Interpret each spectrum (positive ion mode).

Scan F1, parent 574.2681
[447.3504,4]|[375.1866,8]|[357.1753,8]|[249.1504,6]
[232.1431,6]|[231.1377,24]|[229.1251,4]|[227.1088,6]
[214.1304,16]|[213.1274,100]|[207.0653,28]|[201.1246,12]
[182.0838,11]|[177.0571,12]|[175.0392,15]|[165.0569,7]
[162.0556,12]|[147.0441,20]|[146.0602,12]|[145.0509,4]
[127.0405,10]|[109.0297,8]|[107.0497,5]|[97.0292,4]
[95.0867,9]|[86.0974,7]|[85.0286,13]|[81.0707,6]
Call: Low-mass fragments fit 95.0867 C7H11+, 86.0974 C5H12N+, 85.0286 C4H5O2+, 81.0707 C6H9+. It comes off at 191 s.

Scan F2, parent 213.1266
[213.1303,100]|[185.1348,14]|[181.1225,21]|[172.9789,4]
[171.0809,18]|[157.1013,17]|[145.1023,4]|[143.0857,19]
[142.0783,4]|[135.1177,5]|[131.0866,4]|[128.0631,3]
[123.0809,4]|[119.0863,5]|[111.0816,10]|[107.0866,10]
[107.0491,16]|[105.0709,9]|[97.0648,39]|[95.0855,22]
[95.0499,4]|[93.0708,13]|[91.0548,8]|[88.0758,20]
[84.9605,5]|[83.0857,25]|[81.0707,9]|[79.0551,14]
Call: Losses from the precursor: C3H6 to 171.0809. Low-mass fragments fit 157.1013 C12H13+, 145.1023 C11H13+, 143.0857 C11H11+, 135.1177 C10H15+, 131.0866 C10H11+, 123.0809 C8H11O+, 119.0863 C9H11+, 111.0816 C7H11O+, 107.0866 C8H11+, 105.0709 C8H9+, 95.0855 C7H11+, 95.0499 C6H7O+, 93.0708 C7H9+, 91.0548 C7H7+, 83.0857 C6H11+, 81.0707 C6H9+, 79.0551 C6H7+. Commonly read as 91.0548 (benzyl or tropylium), though other structures fit. It comes off at 193 s.

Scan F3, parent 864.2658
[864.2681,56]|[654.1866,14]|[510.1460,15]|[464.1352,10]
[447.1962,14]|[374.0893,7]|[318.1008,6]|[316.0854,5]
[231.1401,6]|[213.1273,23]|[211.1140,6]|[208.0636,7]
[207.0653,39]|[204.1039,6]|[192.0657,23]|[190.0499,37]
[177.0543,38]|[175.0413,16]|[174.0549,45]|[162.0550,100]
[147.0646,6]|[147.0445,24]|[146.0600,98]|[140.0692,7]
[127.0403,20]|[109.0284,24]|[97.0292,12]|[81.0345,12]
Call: Low-mass fragments fit 97.0292 C5H5O2+, 81.0345 C5H5O+. It comes off at 195 s.

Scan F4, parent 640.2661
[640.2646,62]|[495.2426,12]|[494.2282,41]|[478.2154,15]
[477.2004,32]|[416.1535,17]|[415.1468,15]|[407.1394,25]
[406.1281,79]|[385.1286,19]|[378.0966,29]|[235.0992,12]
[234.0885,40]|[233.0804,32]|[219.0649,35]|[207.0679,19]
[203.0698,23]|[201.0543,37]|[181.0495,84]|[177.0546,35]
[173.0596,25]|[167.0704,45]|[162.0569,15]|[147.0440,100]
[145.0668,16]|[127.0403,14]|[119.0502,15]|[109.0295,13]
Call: Losses from the precursor: C6H10O5 to 478.2154. Low-mass fragments fit 109.0295 C6H5O2+. It comes off at 196 s.

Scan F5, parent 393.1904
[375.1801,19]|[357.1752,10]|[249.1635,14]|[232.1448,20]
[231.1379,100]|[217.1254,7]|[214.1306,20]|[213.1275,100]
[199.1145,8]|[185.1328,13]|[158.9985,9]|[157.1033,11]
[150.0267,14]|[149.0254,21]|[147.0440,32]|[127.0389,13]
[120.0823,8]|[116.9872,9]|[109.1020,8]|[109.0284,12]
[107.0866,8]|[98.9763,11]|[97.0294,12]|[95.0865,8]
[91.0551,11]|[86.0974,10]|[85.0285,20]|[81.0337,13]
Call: Losses from the precursor: H2O to 375.1801, C6H10O5 to 231.1379, C6H12O6 to 213.1275. Low-mass fragments fit 109.1020 C8H13+, 107.0866 C8H11+, 97.0294 C5H5O2+, 95.0865 C7H11+, 91.0551 C7H7+, 86.0974 C5H12N+, 85.0285 C4H5O2+. It comes off at 196 s.

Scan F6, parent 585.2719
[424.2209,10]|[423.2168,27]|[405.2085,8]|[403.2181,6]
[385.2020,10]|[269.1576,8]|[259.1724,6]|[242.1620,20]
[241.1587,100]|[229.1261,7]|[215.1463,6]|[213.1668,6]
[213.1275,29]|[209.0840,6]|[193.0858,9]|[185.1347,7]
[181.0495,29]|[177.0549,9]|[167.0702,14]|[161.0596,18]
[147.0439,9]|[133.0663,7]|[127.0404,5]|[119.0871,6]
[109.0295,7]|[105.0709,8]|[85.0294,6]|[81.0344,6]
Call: Losses from the precursor: C6H10O5 to 423.2168. Low-mass fragments fit 109.0295 C6H5O2+, 105.0709 C8H9+, 85.0294 C4H5O2+, 81.0344 C5H5O+. It comes off at 199 s.

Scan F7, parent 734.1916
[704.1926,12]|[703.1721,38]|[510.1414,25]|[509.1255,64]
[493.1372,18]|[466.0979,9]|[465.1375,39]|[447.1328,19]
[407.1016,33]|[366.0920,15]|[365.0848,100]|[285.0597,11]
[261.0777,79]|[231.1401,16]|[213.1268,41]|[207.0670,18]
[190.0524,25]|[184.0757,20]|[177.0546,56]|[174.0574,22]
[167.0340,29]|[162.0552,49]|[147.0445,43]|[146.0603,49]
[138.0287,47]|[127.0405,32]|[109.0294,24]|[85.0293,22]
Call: Low-mass fragments fit 109.0294 C6H5O2+, 85.0293 C4H5O2+. It comes off at 199 s.

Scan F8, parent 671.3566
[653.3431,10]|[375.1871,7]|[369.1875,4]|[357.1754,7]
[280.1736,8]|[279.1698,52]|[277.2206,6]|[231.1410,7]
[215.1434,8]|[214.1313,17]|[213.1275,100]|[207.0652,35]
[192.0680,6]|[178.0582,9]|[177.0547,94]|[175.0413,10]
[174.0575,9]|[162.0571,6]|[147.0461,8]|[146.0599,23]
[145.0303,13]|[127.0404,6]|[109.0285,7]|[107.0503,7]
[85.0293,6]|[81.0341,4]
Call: Low-mass fragments fit 107.0503 C7H7O+, 85.0293 C4H5O2+. It comes off at 201 s.

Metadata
Source: Zea mays with Bacillus subtilis
Mass spectrometer: Q-Exactive
Preparation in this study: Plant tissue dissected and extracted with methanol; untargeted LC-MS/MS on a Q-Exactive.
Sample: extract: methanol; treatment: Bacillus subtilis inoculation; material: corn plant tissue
Dataset: Corn-Bacillus Interaction V
Keywords: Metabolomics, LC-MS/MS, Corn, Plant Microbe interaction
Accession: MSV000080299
